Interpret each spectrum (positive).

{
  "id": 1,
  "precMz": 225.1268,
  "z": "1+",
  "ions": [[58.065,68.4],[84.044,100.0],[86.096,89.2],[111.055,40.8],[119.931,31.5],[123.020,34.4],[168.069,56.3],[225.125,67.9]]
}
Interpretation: The ion is C8H21N2O3S+. Class: Organic sulfonic acids and derivatives. A better scan would help confirm this. The spectrum may be mixed. tR 10.8 min. Collision energy 50.
Possible structures for C8H21N2O3S [M]+ (probability): 3-aminopropyl-dimethyl-(3-sulfopropyl)azanium, C[N+](C)(CCCN)CCCS(=O)(=O)O, p=0.30 | none of these, p=0.70
Assigned peaks: m/z 58.065 C3H8N+ | m/z 84.044 C4H6NO+ | m/z 86.096 C5H12N+ | m/z 111.055 C5H7N2O+ | m/z 168.069 C5H14NO3S+ (loss of C3H7N) | m/z 225.125 precursor

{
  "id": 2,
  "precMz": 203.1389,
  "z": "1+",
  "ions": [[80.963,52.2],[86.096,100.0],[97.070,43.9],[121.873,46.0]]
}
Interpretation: Best ion formula, uncertain: C9H19N2O3+. Much of the strong signal is not assigned to this ion. tR 10.8 min. Collision energy 50.

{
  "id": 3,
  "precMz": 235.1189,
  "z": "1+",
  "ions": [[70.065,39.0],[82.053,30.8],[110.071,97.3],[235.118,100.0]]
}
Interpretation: [M+H]+ of C11H14N4O2, probably Cyclo(his-pro), O=C1C(Cc2cnc[nH]2)N=C(O)C2CCCN12. Class: Carboxylic acids and derivatives. tR 10.8 min. Collision energy 50.
Possible structures for C11H14N4O2 [M+H]+ (probability): Cyclo(his-pro), O=C1C(Cc2cnc[nH]2)N=C(O)C2CCCN12, p=0.85 | none of these, p=0.15
Assigned peaks: m/z 70.065 C4H8N+ pyrrolinium (proline/pyrrolidine immonium) | m/z 110.071 C5H8N3+ histidine immonium | m/z 235.118 precursor

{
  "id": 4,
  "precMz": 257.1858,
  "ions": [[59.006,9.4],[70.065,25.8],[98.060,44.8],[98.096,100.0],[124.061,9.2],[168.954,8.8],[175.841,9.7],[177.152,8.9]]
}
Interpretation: Best ion formula, uncertain: C13H25N2O3+. The spectrum may be mixed. tR 10.8 min. Collision energy 50.
Assigned peaks: m/z 70.065 C4H8N+ | m/z 98.060 C5H8NO+ | m/z 98.096 C6H12N+

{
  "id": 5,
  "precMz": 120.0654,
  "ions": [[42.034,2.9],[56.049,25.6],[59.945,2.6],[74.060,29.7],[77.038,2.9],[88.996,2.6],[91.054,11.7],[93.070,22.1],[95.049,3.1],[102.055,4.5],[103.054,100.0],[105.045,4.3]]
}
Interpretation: The ion is C4H10NO3+. tR 10.8 min. Collision energy 50.

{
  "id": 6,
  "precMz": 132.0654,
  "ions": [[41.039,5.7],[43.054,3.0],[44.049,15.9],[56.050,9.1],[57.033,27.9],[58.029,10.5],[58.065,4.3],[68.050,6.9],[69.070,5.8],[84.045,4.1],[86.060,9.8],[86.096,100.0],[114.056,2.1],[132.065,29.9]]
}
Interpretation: The ion is C5H10NO3+. Much of the strong signal is not assigned to this ion. The spectrum may be mixed. tR 10.9 min. Collision energy 50.

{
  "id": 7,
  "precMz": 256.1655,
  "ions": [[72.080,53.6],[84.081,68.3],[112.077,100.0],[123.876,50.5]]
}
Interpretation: The ion is C12H22N3O3+. Class: Carboxylic acids and derivatives. A better scan would help confirm this. tR 10.9 min. Collision energy 50.
Assigned peaks: m/z 72.080 C4H10N+ | m/z 84.081 C5H10N+ | m/z 112.077 C6H10NO+

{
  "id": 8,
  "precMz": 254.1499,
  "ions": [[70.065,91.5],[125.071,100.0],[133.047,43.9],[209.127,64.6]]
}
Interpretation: The ion is C12H20N3O3+. Class: Carboxylic acids and derivatives. A better scan would help confirm this. tR 10.9 min. Collision energy 50.
Assigned peaks: m/z 70.065 C4H8N+ | m/z 125.071 C6H9N2O+ | m/z 209.127 C11H17N2O2+ (loss of CH3NO)

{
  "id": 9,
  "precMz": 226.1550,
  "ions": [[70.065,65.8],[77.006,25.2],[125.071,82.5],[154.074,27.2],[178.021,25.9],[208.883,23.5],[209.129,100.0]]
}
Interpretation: C11H20N3O2+; most likely C11H19N3O2 as [M+H]+. No structure assigned. Class: Carboxylic acids and derivatives. tR 10.9 min. Collision energy 50.
Possible structures for C11H19N3O2 [M+H]+ (probability): NCCCCC1NC(=O)C2CCCN2C1=O, p=0.30 | none of these, p=0.70
Assigned peaks: m/z 70.065 C4H8N+ | m/z 125.071 C6H9N2O+ | m/z 154.074 C7H10N2O2+• | m/z 209.129 C11H17N2O2+ (loss of NH3)

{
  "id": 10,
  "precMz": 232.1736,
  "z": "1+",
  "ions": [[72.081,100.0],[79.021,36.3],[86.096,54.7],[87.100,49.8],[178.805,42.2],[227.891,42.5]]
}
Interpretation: The ion is C11H23N2O3+. The selected precursor is its M+1 isotope peak. tR 10.9 min. Collision energy 50.

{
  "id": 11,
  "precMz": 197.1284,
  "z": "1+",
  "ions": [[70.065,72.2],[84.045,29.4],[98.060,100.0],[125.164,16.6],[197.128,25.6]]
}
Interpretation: C10H17N2O2+; most likely C10H16N2O2 as [M+H]+. No structure assigned. tR 10.9 min. Collision energy 50.
Assigned peaks: m/z 70.065 C4H8N+ | m/z 84.045 C4H6NO+ | m/z 98.060 C5H8NO+ (loss of C5H9NO) | m/z 197.128 precursor

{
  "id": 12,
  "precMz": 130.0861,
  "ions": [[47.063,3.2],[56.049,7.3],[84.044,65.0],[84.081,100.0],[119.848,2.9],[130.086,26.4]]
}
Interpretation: [M+H]+ of C6H11NO2; best candidate, uncertain: Pipecolic acid, O=C(O)C1CCCCN1. Class: Carboxylic acids and derivatives. tR 10.9 min. Collision energy 50.
Possible structures for C6H11NO2 [M+H]+ (probability): Pipecolic acid, O=C(O)C1CCCCN1, p=0.70 | none of these, p=0.30
Assigned peaks: m/z 56.049 C3H6N+ (loss of C3H6O2) | m/z 84.044 C4H6NO+ (loss of C2H6O) | m/z 84.081 C5H10N+ (loss of CH2O2) | m/z 130.086 precursor

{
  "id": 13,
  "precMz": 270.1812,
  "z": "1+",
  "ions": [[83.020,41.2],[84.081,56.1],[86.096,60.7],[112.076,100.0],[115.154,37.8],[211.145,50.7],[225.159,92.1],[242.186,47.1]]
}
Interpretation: Best ion formula, uncertain: C13H24N3O3+. tR 10.9 min. Collision energy 50.
Assigned peaks: m/z 84.081 C5H10N+ | m/z 86.096 C5H12N+ | m/z 112.076 C6H10NO+ | m/z 211.145 C11H19N2O2+ (loss of C2H5NO) | m/z 225.159 C12H21N2O2+ (loss of CH3NO) | m/z 242.186 C12H24N3O2+ (loss of CO)

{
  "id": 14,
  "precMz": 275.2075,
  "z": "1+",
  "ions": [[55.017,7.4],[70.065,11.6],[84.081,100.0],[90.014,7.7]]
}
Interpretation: Best ion formula, uncertain: C12H27N4O3+. tR 10.9 min. Collision energy 50.
Assigned peaks: m/z 70.065 C4H8N+ | m/z 84.081 C5H10N+

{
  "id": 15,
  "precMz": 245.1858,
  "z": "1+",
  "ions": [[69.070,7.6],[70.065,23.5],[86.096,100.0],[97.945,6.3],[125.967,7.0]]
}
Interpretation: Tentatively H-Leu-Ile-OH, CCC(C)C(NC(=O)C(N)CC(C)C)C(=O)O or a related isomer (C12H24N2O3, [M+H]+). Class: Carboxylic acids and derivatives. tR 10.9 min. Collision energy 50.
Assigned peaks: m/z 69.070 C5H9+ | m/z 70.065 C4H8N+ | m/z 86.096 C5H12N+

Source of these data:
Sample origin: Escherichia coli
Acquired on: Thermo Orbitrap Exploris 240
Run details: dose: 4x MIC; strain: clinical isolate; time: 4 h; material: culture supernatant
Data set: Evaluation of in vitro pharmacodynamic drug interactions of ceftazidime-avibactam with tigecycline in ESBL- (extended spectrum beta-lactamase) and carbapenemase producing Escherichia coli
